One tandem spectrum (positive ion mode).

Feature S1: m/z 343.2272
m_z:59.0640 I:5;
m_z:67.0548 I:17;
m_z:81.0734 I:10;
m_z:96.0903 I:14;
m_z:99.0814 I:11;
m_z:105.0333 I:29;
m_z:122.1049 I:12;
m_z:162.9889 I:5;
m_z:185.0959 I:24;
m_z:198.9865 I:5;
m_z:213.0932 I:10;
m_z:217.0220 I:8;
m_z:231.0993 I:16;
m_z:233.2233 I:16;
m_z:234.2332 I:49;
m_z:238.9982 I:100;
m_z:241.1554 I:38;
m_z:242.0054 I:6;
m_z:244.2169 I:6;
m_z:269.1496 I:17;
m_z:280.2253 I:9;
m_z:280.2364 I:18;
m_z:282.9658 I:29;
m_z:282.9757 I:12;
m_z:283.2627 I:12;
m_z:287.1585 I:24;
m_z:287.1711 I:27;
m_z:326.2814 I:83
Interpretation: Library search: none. No formula scored well. Low-mass fragments fit 99.0814 C6H11O+, 67.0548 C5H7+. RT = 2.8 min

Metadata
Source: Mus musculus
Run details: genotype: db/m control; health: control; material: Plasma; method: positive ion mode
Title: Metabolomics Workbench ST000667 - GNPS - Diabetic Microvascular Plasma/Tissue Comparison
